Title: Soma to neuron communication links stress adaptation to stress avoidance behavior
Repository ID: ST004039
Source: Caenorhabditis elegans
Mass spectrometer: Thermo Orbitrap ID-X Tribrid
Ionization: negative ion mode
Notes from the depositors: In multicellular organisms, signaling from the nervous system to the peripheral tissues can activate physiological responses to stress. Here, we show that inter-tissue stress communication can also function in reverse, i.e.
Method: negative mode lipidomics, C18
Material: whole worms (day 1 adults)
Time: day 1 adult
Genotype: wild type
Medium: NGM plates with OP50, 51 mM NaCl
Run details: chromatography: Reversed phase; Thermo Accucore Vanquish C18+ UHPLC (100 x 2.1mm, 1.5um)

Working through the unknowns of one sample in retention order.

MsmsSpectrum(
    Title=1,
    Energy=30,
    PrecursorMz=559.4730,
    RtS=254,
    peaks=[(95.0176, 2), (142.1623, 2), (279.2329, 100, "C18H31O2-"), (280.2348, 5), (312.6912, 3), (335.2919, 3), (348.7063, 2), (393.1599, 2)]
)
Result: Ion formula probably C36H63O4-. Estimated probability 0.70.

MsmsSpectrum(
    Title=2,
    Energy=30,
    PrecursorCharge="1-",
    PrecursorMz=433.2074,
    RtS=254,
    peaks=[(51.6421, 21), (59.0139, 100, "C2H3O2-"), (83.3081, 17), (87.0083, 38, "C3H3O3-"), (90.8313, 22), (92.6324, 18), (244.9773, 20)]
)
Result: Ion formula probably C20H33O10-. A better scan would help confirm this. Estimated probability 0.89. The spectrum may be mixed.

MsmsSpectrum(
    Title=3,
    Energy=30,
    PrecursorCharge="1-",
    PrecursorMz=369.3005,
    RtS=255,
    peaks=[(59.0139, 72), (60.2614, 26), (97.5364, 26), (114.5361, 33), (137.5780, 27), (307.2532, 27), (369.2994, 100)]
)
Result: Ion formula C22H41O4-; adduct and structure open. A better scan would help confirm this. The spectrum may be mixed.

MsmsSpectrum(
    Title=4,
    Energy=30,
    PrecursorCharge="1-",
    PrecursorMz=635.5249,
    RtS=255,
    peaks=[(109.9807, 3), (111.8786, 4), (164.8023, 3), (165.2065, 3), (205.1685, 4), (279.2331, 100, "C18H31O2-"), (280.2374, 11), (301.8557, 4), (454.2525, 3), (591.3714, 4), (616.9109, 4), (635.5158, 5)]
)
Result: Ion formula probably C39H71O6-. Estimated probability 0.73.

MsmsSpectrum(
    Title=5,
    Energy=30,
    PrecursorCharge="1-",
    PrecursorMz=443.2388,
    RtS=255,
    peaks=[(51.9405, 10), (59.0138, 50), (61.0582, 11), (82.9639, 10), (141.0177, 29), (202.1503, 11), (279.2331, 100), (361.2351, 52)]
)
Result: Ranked ion formulas (unconfirmed): C21H35N2O8- 0.14. The spectrum may be mixed.

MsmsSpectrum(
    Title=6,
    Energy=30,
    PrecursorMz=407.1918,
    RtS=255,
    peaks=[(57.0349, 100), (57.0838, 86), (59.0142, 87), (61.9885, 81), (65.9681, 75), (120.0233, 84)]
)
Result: Ion formula probably C18H31O10-. Some main peaks are unassigned, so the spectrum may be mixed.

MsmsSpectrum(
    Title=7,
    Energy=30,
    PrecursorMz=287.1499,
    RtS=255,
    peaks=[(57.0346, 8, "C3H5O-"), (59.0138, 100, "C2H3O2-"), (87.0091, 5, "C3H3O3-"), (185.8721, 5), (185.9629, 6), (187.0782, 4), (203.9741, 15), (214.2451, 5), (227.9735, 18), (227.9996, 5), (269.1373, 6)]
)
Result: Ion formula probably C14H23O6-. Estimated probability 0.57. The spectrum may be mixed.

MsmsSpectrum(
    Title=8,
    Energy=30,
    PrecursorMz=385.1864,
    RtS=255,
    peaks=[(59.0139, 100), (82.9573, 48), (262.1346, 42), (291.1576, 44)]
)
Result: Ion formula C19H29O8-; adduct and structure open. A better scan would help confirm this. The spectrum may be mixed.

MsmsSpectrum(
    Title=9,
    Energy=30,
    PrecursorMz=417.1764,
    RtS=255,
    peaks=[(57.0347, 5, "C3H5O-"), (59.0138, 100, "C2H3O2-"), (59.9715, 5), (60.0171, 9), (113.0612, 4, "C6H9O2-"), (279.2325, 18)]
)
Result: Ion formula probably C19H29O10-. A better scan would help confirm this. Estimated probability 0.89. The spectrum may be mixed.

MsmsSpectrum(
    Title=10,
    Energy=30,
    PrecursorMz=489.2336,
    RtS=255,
    peaks=[(59.0140, 100, "C2H3O2-"), (66.0821, 25), (87.0094, 34, "C3H3O3-")]
)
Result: Ion formula probably C23H37O11-. A better scan would help confirm this. Estimated probability 0.81. The spectrum may be mixed.

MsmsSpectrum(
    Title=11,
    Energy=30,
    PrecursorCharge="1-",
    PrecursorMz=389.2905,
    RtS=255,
    peaks=[(59.0139, 100, "C2H3O2-"), (87.0086, 1)]
)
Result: Ion formula C21H41O6-; adduct and structure open. A better scan would help confirm this. Estimated probability 0.95.

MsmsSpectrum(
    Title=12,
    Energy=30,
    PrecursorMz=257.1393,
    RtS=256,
    peaks=[(57.0347, 23, "C3H5O-"), (59.0139, 33, "C2H3O2- (C11H18O3 lost)"), (87.0089, 52, "C3H3O3- (C10H18O2 lost)"), (87.0815, 23, "C5H11O- (C8H10O4 lost)"), (111.0456, 27, "C6H7O2- (C7H14O3 lost)"), (137.0620, 20), (153.0925, 51, "C9H13O2- (C4H8O3 lost)"), (155.0716, 25, "C8H11O3- (C5H10O2 lost)"), (197.0820, 24, "C10H13O4- (C3H8O lost)"), (220.8018, 21), (257.1408, 100, "C13H21O5- (precursor)")]
)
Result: Ion formula probably C13H21O5-. Estimated probability 0.83. The spectrum may be mixed.
Candidates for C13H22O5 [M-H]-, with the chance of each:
- 7-methyl-4-oxo-6-propan-2-yloxycarbonyloctanoic acid, CC(C)OC(=O)C(CC(=O)CCC(=O)O)C(C)C (8%)
- CC(C)OCC(O)CC1(C(=O)O)CC2CCC1O2 (4%)
- something else (88%)

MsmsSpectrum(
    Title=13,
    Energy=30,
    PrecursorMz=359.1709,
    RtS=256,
    peaks=[(59.0138, 100, "C2H3O2-"), (87.0086, 13, "C3H3O3-"), (109.3425, 11), (154.2793, 13), (236.6079, 12), (280.4948, 11)]
)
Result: Ion formula C17H27O8-; adduct and structure open. Estimated probability 0.97.

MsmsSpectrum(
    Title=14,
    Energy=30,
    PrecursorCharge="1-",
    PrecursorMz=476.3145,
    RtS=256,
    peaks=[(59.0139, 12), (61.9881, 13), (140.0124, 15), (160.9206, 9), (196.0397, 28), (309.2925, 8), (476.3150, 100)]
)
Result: Ion formula C24H47NO6P-; adduct and structure open. A better scan would help confirm this.

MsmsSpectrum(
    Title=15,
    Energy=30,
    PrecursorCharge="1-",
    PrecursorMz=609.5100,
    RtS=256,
    peaks=[(89.1137, 5), (143.0722, 5, "C7H11O3-"), (212.8534, 6), (279.2327, 100, "C18H31O2-"), (466.4534, 5), (498.2416, 7), (609.5182, 24)]
)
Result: Ion formula probably C37H69O6-.
